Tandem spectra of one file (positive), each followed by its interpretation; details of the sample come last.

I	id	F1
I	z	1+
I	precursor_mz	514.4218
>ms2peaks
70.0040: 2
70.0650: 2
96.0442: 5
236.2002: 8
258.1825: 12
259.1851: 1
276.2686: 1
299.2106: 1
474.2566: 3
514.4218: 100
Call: C31H57NNaO3+; most likely C31H57NO3 as [M+Na]+. No structure assigned. Another ion of the same compound would help confirm this. Confidence 0.80. RT = 10.8 min.
Fragment ions: m/z 70.0650 C4H8N+ | m/z 96.0442 C5H6NO+ | m/z 236.2002 C15H26NO+ | m/z 258.1825 C15H25NNaO+ | m/z 276.2686 C19H34N+ | m/z 514.4218 precursor

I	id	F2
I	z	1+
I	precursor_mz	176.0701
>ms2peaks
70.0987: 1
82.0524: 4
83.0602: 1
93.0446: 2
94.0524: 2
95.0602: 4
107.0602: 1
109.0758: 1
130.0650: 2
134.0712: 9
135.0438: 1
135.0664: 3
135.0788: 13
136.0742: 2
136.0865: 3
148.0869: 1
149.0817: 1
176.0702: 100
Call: Composition C10H10NO2+; not identified further. Another ion of the same compound would help confirm this. RT = 10.6 min

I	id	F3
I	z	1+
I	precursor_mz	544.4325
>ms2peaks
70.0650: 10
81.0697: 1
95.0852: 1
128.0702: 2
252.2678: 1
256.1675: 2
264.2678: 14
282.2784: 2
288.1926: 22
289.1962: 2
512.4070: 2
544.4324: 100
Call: Tentative composition C32H59NNaO4+. Confidence 0.64. RT = 10.4 min.
Fragment ions: m/z 70.0650 C4H8N+ | m/z 81.0697 C6H9+ | m/z 95.0852 C7H11+ | m/z 128.0702 C6H10NO2+ | m/z 252.2678 C17H34N+ | m/z 256.1675 C15H23NNaO+ | m/z 264.2678 C18H34N+ | m/z 282.2784 C18H36NO+ | m/z 288.1926 C16H27NNaO2+ | m/z 512.4070 C31H55NNaO3+ | m/z 544.4324 precursor

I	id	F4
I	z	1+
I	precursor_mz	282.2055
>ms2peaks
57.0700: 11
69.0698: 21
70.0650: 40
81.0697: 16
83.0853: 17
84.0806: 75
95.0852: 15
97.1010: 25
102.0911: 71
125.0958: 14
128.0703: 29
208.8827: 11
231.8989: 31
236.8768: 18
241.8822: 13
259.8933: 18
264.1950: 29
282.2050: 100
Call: [M+H]+ of C16H27NO3; a weak lead is CC=CCCCCC(=O)C(C)C(=O)N1CCCC1CO or something close to it. Class: Pyrrolidines. Confidence 0.66. RT = 12.4 min.
Fragment ions: m/z 57.0700 C4H9+ | m/z 69.0698 C5H9+ | m/z 70.0650 C4H8N+ | m/z 81.0697 C6H9+ | m/z 83.0853 C6H11+ | m/z 84.0806 C5H10N+ | m/z 95.0852 C7H11+ | m/z 97.1010 C7H13+ | m/z 102.0911 C5H12NO+ | m/z 125.0958 C8H13O+ | m/z 128.0703 C6H10NO2+ | m/z 264.1950 C16H26NO2+ | m/z 282.2050 precursor
Possible structures for C16H27NO3 [M+H]+ (probability): 20% CC=CCCCCC(=O)C(C)C(=O)N1CCCC1CO | 80% not listed

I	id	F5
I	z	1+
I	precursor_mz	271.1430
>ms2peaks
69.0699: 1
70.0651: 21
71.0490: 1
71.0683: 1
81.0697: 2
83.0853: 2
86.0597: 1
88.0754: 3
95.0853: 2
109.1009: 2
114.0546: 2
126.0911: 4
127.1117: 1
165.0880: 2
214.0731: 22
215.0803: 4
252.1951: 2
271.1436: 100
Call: Tentative composition C16H19N2O2+. Confidence 0.59. RT = 10.8 min.
Fragment ions: m/z 69.0699 C5H9+ | m/z 70.0651 C4H8N+ | m/z 71.0490 C4H7O+ | m/z 81.0697 C6H9+ | m/z 83.0853 C6H11+ | m/z 86.0597 C4H8NO+ | m/z 88.0754 C4H10NO+ | m/z 95.0853 C7H11+ | m/z 109.1009 C8H13+ | m/z 114.0546 C5H8NO2+ | m/z 126.0911 C7H12NO+ | m/z 127.1117 C8H15O+ | m/z 214.0731 C12H10N2O2+• | m/z 215.0803 C12H11N2O2+ | m/z 271.1436 precursor

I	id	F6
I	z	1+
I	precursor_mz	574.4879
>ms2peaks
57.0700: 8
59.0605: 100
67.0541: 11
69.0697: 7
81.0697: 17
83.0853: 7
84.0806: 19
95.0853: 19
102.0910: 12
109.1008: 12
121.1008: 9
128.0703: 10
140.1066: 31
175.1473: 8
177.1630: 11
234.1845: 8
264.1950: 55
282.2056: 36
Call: Fragments with one fitting formula: 140.1066 C8H14NO+, 128.0703 C6H10NO2+, 121.1008 C9H13+, 109.1008 C8H13+, 102.0910 C5H12NO+, 95.0853 C7H11+, 84.0806 C5H10N+, 83.0853 C6H11+, 81.0697 C6H9+, 69.0697 C5H9+, 67.0541 C5H7+, 59.0605 C2H7N2+, 57.0700 C4H9+. Often a marker: 84.0806 (lysine or pipecolate immonium); isomers are possible. No confident formula. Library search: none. RT = 10.5 min

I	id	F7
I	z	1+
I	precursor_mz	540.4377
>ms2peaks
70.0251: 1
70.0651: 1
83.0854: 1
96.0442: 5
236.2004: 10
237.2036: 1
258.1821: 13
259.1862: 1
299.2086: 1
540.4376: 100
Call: C33H59NNaO3+; most likely C33H59NO3 as [M+Na]+. No structure assigned. Class: Fatty Acyls. Another ion of the same compound would help confirm this. Confidence 0.87. RT = 10.8 min.
Fragment ions: m/z 70.0651 C4H8N+ | m/z 83.0854 C6H11+ | m/z 96.0442 C5H6NO+ | m/z 236.2004 C15H26NO+ | m/z 258.1821 C15H25NNaO+ | m/z 540.4376 precursor

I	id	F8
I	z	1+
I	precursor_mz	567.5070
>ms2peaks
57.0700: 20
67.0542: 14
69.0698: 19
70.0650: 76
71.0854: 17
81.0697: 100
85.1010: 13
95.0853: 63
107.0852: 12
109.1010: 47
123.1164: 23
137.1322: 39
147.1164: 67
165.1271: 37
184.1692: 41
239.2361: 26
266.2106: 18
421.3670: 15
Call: Tentative formulas, best first: C34H67N2O4+, score 0.57. If C34H67N2O4+: main product ions: 421.3670 C27H49O3+, 266.2106 C16H28NO2+, 239.2361 C16H31O+, 184.1692 C11H22NO+, 165.1271 C11H17O+, 147.1164 C11H15+, 137.1322 C10H17+, 123.1164 C9H15+, 109.1010 C8H13+, 107.0852 C8H11+, 95.0853 C7H11+, 85.1010 C6H13+, 81.0697 C6H9+, 71.0854 C5H11+, 70.0650 C4H8N+, 69.0698 C5H9+, 67.0542 C5H7+, 57.0700 C4H9+. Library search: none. RT = 10.4 min

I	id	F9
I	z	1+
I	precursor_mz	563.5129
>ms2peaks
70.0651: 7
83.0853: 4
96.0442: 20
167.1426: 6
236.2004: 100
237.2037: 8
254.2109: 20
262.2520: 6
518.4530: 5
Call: Tentative formulas, best first: C35H67N2O3+, score 0.61. The first would be C35H66N2O3 as [M+H]+. If C35H67N2O3+: assigned ions: 262.2520 C18H32N+, 254.2109 C15H28NO2+, 236.2004 C15H26NO+, 167.1426 C11H19O+, 96.0442 C5H6NO+, 83.0853 C6H11+, 70.0651 C4H8N+. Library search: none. RT = 10.8 min

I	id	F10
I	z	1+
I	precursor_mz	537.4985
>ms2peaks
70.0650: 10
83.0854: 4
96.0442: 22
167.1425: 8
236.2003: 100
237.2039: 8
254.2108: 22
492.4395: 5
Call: Tentative formulas, best first: C33H65N2O3+, score 0.65. The first would be C33H64N2O3 as [M+H]+. If C33H65N2O3+: assigned ions: 492.4395 C31H58NO3+, 254.2108 C15H28NO2+, 236.2003 C15H26NO+, 167.1425 C11H19O+, 96.0442 C5H6NO+, 83.0854 C6H11+, 70.0650 C4H8N+. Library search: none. RT = 10.8 min

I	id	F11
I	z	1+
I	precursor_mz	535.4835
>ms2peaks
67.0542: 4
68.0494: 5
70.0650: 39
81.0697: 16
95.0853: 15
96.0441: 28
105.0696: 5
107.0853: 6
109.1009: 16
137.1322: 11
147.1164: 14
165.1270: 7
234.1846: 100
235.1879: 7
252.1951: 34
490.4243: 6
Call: Fragments with one fitting formula: 165.1270 C11H17O+, 147.1164 C11H15+, 137.1322 C10H17+, 109.1009 C8H13+, 107.0853 C8H11+, 96.0441 C5H6NO+, 95.0853 C7H11+, 81.0697 C6H9+, 70.0650 C4H8N+. Often a marker: 70.0650 (proline immonium); isomers are possible. Tentative formulas, best first: C33H63N2O3+, score 0.12. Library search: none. RT = 10.4 min

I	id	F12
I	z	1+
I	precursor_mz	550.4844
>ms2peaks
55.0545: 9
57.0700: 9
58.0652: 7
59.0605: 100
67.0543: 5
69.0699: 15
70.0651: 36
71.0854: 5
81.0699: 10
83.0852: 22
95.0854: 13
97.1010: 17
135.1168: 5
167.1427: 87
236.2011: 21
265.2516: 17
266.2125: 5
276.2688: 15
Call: Fragments with one fitting formula: 167.1427 C11H19O+, 97.1010 C7H13+, 95.0854 C7H11+, 83.0852 C6H11+, 81.0699 C6H9+, 70.0651 C4H8N+, 69.0699 C5H9+, 67.0543 C5H7+, 59.0605 C2H7N2+, 58.0652 C3H8N+, 57.0700 C4H9+, 55.0545 C4H7+. Often a marker: 70.0651 (proline immonium); isomers are possible. No confident formula. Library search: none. RT = 10.8 min

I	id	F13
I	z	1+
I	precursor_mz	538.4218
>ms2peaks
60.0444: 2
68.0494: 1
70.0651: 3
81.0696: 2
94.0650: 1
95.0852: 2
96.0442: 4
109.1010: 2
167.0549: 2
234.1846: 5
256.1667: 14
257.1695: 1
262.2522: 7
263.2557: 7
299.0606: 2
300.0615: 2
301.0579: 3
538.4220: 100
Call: Tentative composition C33H57NNaO3+. Another ion of the same compound would help confirm this. Confidence 0.83. RT = 10.5 min.
Fragment ions: m/z 60.0444 C2H6NO+ | m/z 68.0494 C4H6N+ | m/z 70.0651 C4H8N+ | m/z 81.0696 C6H9+ | m/z 94.0650 C6H8N+ | m/z 95.0852 C7H11+ | m/z 96.0442 C5H6NO+ | m/z 109.1010 C8H13+ | m/z 234.1846 C15H24NO+ | m/z 256.1667 C15H23NNaO+ | m/z 262.2522 C18H32N+ | m/z 538.4220 precursor

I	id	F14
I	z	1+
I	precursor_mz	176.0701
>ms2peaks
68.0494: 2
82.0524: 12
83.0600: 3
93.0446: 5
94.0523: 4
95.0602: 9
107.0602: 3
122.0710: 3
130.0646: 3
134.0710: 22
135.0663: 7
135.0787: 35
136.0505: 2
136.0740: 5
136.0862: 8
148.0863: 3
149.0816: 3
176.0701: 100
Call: Composition C10H10NO2+; not identified further. Another ion of the same compound would help confirm this. RT = 11.9 min

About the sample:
Study organism: Alternaria
Acquired on: Q Exactive
Study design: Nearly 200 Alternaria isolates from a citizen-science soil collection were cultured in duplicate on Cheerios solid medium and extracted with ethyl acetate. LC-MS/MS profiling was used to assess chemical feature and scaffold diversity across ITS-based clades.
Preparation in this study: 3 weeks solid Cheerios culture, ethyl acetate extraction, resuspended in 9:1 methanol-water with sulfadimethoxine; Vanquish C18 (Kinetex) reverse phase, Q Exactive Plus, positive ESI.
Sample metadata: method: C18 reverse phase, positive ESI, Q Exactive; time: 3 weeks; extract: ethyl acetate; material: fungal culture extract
Dataset: Chemical and Genetic Fungal Diversity
